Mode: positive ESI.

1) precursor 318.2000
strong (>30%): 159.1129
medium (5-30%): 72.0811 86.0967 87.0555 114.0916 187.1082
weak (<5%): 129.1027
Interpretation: Small ions: 114.0916 C6H12NO+, 87.0555 C3H7N2O+, 86.0967 C5H12N+, 72.0811 C4H10N+. No confident formula. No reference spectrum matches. RT 2.0 min.

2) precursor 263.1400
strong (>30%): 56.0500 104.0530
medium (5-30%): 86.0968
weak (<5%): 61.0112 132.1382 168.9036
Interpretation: Small ions: 86.0968 C5H12N+, 56.0500 C3H6N+. No confident formula. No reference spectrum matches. RT 1.7 min.

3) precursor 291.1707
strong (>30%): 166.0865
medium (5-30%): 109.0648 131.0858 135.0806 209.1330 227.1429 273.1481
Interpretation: Small ions: 135.0806 C9H11O+, 131.0858 C10H11+, 109.0648 C7H9O+. Ranked ion formulas (unconfirmed): C16H23N2O3+ 0.33. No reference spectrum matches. RT 3.1 min.

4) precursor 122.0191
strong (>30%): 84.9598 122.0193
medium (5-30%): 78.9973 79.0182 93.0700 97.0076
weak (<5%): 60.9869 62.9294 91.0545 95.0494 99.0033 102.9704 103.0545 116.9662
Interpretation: No confident formula. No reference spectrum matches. RT 1.2 min.

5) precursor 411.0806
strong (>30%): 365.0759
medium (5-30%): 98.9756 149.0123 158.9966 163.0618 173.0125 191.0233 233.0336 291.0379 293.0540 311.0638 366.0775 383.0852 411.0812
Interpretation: Losses from the precursor: CO to 383.0852, CH2O2 to 365.0759. No confident formula. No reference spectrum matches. RT 0.3 min.

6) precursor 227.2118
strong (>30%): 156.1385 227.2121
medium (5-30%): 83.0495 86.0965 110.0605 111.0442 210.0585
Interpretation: Likely formula C13H26N2O ([M+H]+, ion C13H27N2O+). This scan alone may not settle the call. (p = 0.73). RT 2.4 min.
Peaks:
  83.0495 C5H7O+
  86.0965 C5H12N+
  110.0605 C6H8NO+
  156.1385 C9H18NO+ loss of C4H9N
  227.2121 C13H27N2O+ (precursor)

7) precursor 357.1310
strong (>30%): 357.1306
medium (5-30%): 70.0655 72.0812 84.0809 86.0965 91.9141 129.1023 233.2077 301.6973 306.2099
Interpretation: Small ions: 129.1023 C6H13N2O+, 86.0965 C5H12N+, 84.0809 C5H10N+, 72.0812 C4H10N+, 70.0655 C4H8N+. Possible markers: 86.0965 (leucine or isoleucine immonium), 84.0809 (lysine or pipecolate immonium), 70.0655 (proline immonium). No confident formula. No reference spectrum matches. RT 2.2 min.

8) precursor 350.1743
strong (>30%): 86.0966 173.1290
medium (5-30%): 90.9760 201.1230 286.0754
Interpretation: Ion formula probably C14H28N3O5S+. (p = 0.77). RT 2.0 min.
Chance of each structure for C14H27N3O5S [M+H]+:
  Leu-Ser-Met, CSCCC(NC(=O)C(CO)NC(=O)C(N)CC(C)C)C(=O)O 6%
  Ser-Ile-Met, CCC(C)C(NC(=O)C(N)CO)C(=O)NC(CCSC)C(=O)O 5%
  Ser-Leu-Met, CSCCC(NC(=O)C(CC(C)C)NC(=O)C(N)CO)C(=O)O 4%
  not listed 85%
Peaks:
  86.0966 C5H12N+
  173.1290 C8H17N2O2+
  201.1230 C9H17N2O3+

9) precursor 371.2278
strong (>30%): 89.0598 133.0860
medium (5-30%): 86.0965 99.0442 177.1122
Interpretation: Small ions: 133.0860 C6H13O3+, 99.0442 C5H7O2+, 89.0598 C4H9O2+, 86.0965 C5H12N+. Possible markers: 133.0860 (polyethylene glycol unit), 89.0598 (polyethylene glycol unit). No confident formula. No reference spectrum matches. RT 2.5 min.

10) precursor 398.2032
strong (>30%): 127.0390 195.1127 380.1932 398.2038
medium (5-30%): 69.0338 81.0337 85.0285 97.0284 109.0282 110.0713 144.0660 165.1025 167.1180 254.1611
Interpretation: Losses from the precursor: H2O to 380.1932. Ranked ion formulas (unconfirmed): C17H28N5O6+ 0.69. If right, neutral C17H27N5O6, [M+H]+. Under C17H28N5O6+: fragment formulas: 380.1932 C17H26N5O5+, 195.1127 C10H15N2O2+, 167.1180 C9H15N2O+, 165.1025 C9H13N2O+, 144.0660 C6H10NO3+, 127.0390 C6H7O3+, 110.0713 C5H8N3+, 109.0282 C6H5O2+, 97.0284 C5H5O2+, 85.0285 C4H5O2+, 81.0337 C5H5O+, 69.0338 C4H5O+. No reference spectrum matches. RT 0.4 min.

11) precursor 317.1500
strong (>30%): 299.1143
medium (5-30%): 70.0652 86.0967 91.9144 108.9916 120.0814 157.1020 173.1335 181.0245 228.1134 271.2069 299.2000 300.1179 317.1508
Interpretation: The ion is C20H22NaO2+. This ion alone may not settle the call. Some main peaks are unassigned, so the spectrum may be mixed. RT 3.0 min.

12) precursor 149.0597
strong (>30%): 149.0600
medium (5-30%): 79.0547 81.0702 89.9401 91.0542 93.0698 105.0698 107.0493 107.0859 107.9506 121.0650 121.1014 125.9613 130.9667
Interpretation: Ion formula probably C9H9O2+. (p = 0.58). RT 3.1 min.
Peaks:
  79.0547 C6H7+ loss of C3H2O2
  91.0542 C7H7+ loss of C2H2O2
  93.0698 C7H9+ loss of C2O2
  105.0698 C8H9+ loss of CO2
  107.0493 C7H7O+ loss of C2H2O
  121.0650 C8H9O+ loss of CO
  149.0600 C9H9O2+ (precursor)

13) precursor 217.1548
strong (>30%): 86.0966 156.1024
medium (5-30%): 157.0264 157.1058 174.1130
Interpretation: Likely formula C10H20N2O3 ([M+H]+, ion C10H21N2O3+). Likely class: Carboxylic acids and derivatives. (p = 0.83). RT 1.0 min.
Peaks:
  86.0966 C5H12N+
  156.1024 C8H14NO2+ loss of C2H7NO
  174.1130 C8H16NO3+ loss of C2H5N

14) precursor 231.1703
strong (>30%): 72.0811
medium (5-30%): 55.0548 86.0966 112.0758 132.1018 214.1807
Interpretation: Likely formula C11H22N2O3 ([M+H]+, ion C11H23N2O3+). Likely class: Carboxylic acids and derivatives. (p = 1.00). RT 2.6 min.
Chance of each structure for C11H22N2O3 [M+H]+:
  Valylleucine, CC(C)CC(NC(=O)C(N)C(C)C)C(=O)O 12%
  ValylIsoleucine, CCC(C)C(NC(=O)C(N)C(C)C)C(=O)O 7%
  not listed 81%
Peaks:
  55.0548 C4H7+
  72.0811 C4H10N+
  86.0966 C5H12N+
  112.0758 C6H10NO+
  132.1018 C6H14NO2+ loss of C5H9NO

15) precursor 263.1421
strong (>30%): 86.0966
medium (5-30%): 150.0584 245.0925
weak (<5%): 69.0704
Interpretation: Likely formula C11H22N2O3S ([M+H]+, ion C11H23N2O3S+). Likely class: Carboxylic acids and derivatives. (p = 0.86). RT 0.9 min.
Chance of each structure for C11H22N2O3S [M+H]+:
  Leu-met, CSCCC(NC(=O)C(N)CC(C)C)C(=O)O 17%
  H-Ile-Met-OH, CCC(C)C(N)C(=O)NC(CCSC)C(=O)O 7%
  not listed 76%
Peaks:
  69.0704 C5H9+
  86.0966 C5H12N+
  150.0584 C5H12NO2S+

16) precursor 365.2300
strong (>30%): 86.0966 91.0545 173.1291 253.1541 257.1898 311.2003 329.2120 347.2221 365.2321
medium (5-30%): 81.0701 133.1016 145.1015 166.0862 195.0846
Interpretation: Small ions: 173.1291 C8H17N2O2+, 145.1015 C11H13+, 133.1016 C10H13+, 91.0545 C7H7+, 86.0966 C5H12N+, 81.0701 C6H9+. Possible markers: 91.0545 (benzyl or tropylium), 86.0966 (leucine or isoleucine immonium). No confident formula. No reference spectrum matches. RT 2.9 min.

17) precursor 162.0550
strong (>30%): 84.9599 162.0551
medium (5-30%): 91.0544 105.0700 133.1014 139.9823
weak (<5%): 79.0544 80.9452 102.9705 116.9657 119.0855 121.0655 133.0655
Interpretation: The ion is C9H8NO2+. This scan alone may not settle the call. RT 3.1 min.

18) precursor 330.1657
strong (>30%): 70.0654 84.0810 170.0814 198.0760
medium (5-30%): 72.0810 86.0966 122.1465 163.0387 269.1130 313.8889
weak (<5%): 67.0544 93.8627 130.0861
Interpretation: Ion formula probably C14H24N3O6+. (p = 0.74). RT 0.6 min.
Peaks:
  67.0544 C5H7+
  70.0654 C4H8N+
  72.0810 C4H10N+
  84.0810 C5H10N+
  86.0966 C5H12N+
  130.0861 C6H12NO2+
  163.0387 C9H7O3+
  170.0814 C8H12NO3+
  198.0760 C9H12NO4+
  269.1130 C12H17N2O5+ loss of C2H7NO

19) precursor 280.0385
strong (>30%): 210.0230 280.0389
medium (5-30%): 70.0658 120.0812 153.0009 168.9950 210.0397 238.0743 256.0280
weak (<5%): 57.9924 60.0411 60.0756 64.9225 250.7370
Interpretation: Ranked ion formulas (unconfirmed): C11H10N3O4S+ 0.77. If right, neutral C11H9N3O4S, [M+H]+. Under C11H10N3O4S+: fragment formulas: 210.0230 C9H8NO3S+, 168.9950 C7H5O3S+, 153.0009 C7H5O2S+, 120.0812 C8H10N+, 57.9924 CNO2+. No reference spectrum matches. RT 2.8 min.

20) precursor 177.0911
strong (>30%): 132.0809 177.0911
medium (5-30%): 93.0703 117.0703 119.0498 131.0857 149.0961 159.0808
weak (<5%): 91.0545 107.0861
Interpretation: Likely formula C11H12O2 ([M+H]+, ion C11H13O2+). RT 2.6 min.

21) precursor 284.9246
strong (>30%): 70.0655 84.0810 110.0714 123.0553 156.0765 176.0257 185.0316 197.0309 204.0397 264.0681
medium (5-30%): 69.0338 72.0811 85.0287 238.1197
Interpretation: Small ions: 84.0810 C5H10N+, 72.0811 C4H10N+, 70.0655 C4H8N+, 69.0338 C4H5O+. Possible markers: 84.0810 (lysine or pipecolate immonium), 70.0655 (proline immonium). No confident formula. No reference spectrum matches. RT 0.2 min.

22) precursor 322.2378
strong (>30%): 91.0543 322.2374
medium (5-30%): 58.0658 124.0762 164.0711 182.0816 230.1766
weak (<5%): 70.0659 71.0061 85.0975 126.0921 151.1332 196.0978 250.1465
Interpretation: Likely formula C19H32NO3 ([M]+, ion C19H32NO3+). (p = 0.73). RT 2.8 min.
Chance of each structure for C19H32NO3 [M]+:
  C[N+](C)(CCCCCCCCC(O)C(=O)O)Cc1ccccc1 (in silico) 20%
  not listed 80%
Peaks:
  58.0658 C3H8N+
  70.0659 C4H8N+
  91.0543 C7H7+
  124.0762 C7H10NO+
  126.0921 C7H12NO+
  164.0711 C9H10NO2+
  182.0816 C9H12NO3+
  196.0978 C10H14NO3+
  322.2374 C19H32NO3+ (precursor)

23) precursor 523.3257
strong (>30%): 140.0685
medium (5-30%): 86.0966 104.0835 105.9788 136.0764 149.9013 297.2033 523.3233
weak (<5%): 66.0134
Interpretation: Small ions: 136.0764 C8H10NO+, 86.0966 C5H12N+. No confident formula. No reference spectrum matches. RT 3.0 min.

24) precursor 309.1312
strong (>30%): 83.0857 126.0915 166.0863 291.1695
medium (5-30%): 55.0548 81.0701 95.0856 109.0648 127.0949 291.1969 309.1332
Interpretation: Ion formula probably C14H22NaO6+. This spectrum alone may not be enough to confirm it. Some main peaks are unassigned, so the spectrum may be mixed. RT 3.1 min.

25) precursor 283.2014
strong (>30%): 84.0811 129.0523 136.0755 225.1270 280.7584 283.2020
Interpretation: Likely formula C15H26N2O3 ([M+H]+, ion C15H27N2O3+). (p = 0.71). RT 2.6 min.
Peaks:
  84.0811 C5H10N+
  136.0755 C8H10NO+
  283.2020 C15H27N2O3+ (precursor)

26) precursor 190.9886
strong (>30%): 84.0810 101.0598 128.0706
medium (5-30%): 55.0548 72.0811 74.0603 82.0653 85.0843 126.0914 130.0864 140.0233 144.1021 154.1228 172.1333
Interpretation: Ion formula probably C6H4N2NaO2S+. Possibly formed in the source. Some main peaks are unassigned, so the spectrum may be mixed. RT 0.2 min.

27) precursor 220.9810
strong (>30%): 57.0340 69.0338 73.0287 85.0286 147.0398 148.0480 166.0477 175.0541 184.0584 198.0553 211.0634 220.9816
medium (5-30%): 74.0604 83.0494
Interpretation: No confident formula. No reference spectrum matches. RT 0.2 min.

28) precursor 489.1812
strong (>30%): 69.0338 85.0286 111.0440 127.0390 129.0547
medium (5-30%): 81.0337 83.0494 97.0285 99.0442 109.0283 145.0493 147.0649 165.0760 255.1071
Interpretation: Losses from the precursor: C12H20O10 to 165.0760. Small ions: 165.0760 C6H13O5+, 129.0547 C6H9O3+, 127.0390 C6H7O3+, 111.0440 C6H7O2+, 109.0283 C6H5O2+, 99.0442 C5H7O2+, 97.0285 C5H5O2+, 85.0286 C4H5O2+, 83.0494 C5H7O+, 81.0337 C5H5O+, 69.0338 C4H5O+. No confident formula. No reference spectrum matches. RT 0.4 min.

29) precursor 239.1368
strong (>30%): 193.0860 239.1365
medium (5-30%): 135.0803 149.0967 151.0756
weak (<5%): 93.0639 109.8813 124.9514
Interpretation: The ion is C10H20N2NaO3+. This ion alone may not settle the call. Some main peaks are unassigned, so the spectrum may be mixed. RT 2.0 min.

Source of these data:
Organism: Rattus norvegicus
Mass spectrometer: Q Exactive
Preparation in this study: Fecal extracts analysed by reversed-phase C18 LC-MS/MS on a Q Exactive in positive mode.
Sample metadata: setting: normal light-dark cycle; treatment: prebiotic diet; material: feces
Project: ONR Primary - Rat - fecal
